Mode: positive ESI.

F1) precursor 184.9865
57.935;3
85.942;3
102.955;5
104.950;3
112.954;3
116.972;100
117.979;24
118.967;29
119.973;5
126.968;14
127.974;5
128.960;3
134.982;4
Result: Reads as inorganic or metal-containing ion. RT = 11.1 min

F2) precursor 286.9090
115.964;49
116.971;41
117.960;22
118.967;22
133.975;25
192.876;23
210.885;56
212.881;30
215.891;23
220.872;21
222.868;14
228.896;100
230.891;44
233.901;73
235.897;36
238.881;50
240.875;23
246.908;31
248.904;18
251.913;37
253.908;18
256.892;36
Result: Reads as inorganic or metal-containing ion. RT = 11.1 min

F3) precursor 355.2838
87.045;5 (C4H7O2+)
105.033;14 (C7H5O+)
116.973;5
355.285;100 (C21H39O4+ (precursor))
Result: Best ion formula, uncertain: C21H39O4+. RT = 11.3 min

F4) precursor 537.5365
226.893;3
281.298;10 (C18H37N2+)
282.282;100 (C18H36NO+)
283.284;18
299.307;27 (C18H39N2O+)
300.312;5
309.818;4
318.795;10
336.805;20
337.808;4
354.816;7
363.791;6
381.800;22
408.792;5
415.806;6
426.801;21
427.806;3
444.809;4
453.785;4
471.798;7
489.807;11
537.533;4 (C34H69N2O2+ (precursor))
Result: [M+H]+ of C34H68N2O2; a weak lead is N-[2-(hexadecanoylamino)ethyl]hexadecanamide, CCCCCCCCCCCCCCCC(=O)NCCNC(=O)CCCCCCCCCCCCCCC or something close to it. Class: Fatty Acyls. RT = 11.3 min.
Structure candidates for C34H68N2O2 [M+H]+, most likely first: N-[2-(hexadecanoylamino)ethyl]hexadecanamide, CCCCCCCCCCCCCCCC(=O)NCCNC(=O)CCCCCCCCCCCCCCC (0.66); not listed (0.34)

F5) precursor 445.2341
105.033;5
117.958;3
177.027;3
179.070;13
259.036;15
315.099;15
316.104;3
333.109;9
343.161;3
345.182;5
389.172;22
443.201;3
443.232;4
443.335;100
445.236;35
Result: Best ion formula, uncertain: C20H39NaO7P+. RT = 11.5 min

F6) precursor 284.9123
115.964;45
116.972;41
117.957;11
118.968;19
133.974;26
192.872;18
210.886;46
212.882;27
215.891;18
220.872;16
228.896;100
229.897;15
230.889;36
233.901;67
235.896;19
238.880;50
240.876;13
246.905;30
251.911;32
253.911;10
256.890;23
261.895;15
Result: Reads as inorganic or metal-containing ion. RT = 11.7 min

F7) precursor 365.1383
105.033;2 (C7H5O+)
163.076;2 (C10H11O2+)
243.101;11
363.220;4
365.138;100 (C20H22NaO5+ (precursor))
Result: Best ion formula, uncertain: C20H22NaO5+. This scan alone may not settle the call. RT = 11.7 min

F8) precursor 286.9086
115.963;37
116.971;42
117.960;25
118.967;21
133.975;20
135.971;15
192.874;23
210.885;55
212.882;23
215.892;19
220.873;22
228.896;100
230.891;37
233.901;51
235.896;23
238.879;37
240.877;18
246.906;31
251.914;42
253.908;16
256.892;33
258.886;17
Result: Reads as inorganic or metal-containing ion. RT = 11.9 min

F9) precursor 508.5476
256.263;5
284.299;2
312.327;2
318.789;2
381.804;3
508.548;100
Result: Composition C34H70NO+; not identified further. This scan alone may not settle the call. RT = 12.0 min

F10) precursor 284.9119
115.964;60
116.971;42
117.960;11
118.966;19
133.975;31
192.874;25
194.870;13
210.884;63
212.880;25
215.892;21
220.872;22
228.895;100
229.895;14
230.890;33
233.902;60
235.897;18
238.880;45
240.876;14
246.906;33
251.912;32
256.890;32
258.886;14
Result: Reads as inorganic or metal-containing ion. RT = 12.0 min

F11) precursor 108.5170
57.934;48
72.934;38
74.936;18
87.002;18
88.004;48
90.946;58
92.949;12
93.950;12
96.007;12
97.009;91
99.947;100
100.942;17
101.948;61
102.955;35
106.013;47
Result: Reads as inorganic or metal-containing ion. This scan alone may not settle the call. RT = 12.2 min

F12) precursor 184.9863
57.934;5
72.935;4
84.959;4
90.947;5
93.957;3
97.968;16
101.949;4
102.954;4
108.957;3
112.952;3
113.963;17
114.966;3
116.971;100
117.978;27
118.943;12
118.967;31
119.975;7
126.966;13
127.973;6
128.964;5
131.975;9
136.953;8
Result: Reads as inorganic or metal-containing ion. RT = 12.2 min

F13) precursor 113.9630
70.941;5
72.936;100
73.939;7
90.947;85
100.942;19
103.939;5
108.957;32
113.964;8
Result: Reads as inorganic or metal-containing ion. RT = 12.3 min

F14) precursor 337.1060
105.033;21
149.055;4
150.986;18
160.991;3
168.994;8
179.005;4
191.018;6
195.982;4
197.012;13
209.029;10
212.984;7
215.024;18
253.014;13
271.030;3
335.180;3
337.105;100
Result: Best ion formula, uncertain: C18H18NaO5+. This scan alone may not settle the call. RT = 12.3 min

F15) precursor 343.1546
95.050;2
105.033;100 (C7H5O+)
106.035;9
149.060;12 (C9H9O2+)
163.076;95 (C10H11O2+)
164.080;7
168.994;3
212.985;4
239.003;4
283.026;4
Result: Tentatively Di(propylene glycol) dibenzoate, CC(COCC(C)OC(=O)c1ccccc1)OC(=O)c1ccccc1 (C20H22O5, [M+H]+). Class: Benzene and substituted derivatives. RT = 12.5 min.
Structure candidates for C20H22O5 [M+H]+, most likely first: Di(propylene glycol) dibenzoate, CC(COCC(C)OC(=O)c1ccccc1)OC(=O)c1ccccc1 (0.59); 2-(2-benzoyloxypropoxy)propyl benzoate, CC(COC(=O)c1ccccc1)OCC(C)OC(=O)c1ccccc1 (0.11); 3-(3-benzoyloxypropoxy)propyl benzoate, O=C(OCCCOCCCOC(=O)c1ccccc1)c1ccccc1 (0.10); 2-(1-benzoyloxypropan-2-yloxy)propyl benzoate, CC(COC(=O)c1ccccc1)OC(C)COC(=O)c1ccccc1 (0.09); not listed (0.11)

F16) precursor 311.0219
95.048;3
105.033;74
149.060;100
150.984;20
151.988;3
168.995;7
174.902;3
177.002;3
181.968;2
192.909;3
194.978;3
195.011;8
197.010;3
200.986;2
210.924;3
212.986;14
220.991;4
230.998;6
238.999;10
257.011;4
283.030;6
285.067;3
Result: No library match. Formula candidates: C13H11O7S+ (83% of fragment height). RT = 12.5 min

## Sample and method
Sample origin: Homo sapiens
Acquired on: maXis
Preparation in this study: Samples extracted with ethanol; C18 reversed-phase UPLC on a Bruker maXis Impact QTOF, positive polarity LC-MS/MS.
Clinical group: healthy late preterm infant
Material: feces
Method: C18 RP-UPLC maXis Impact positive mode
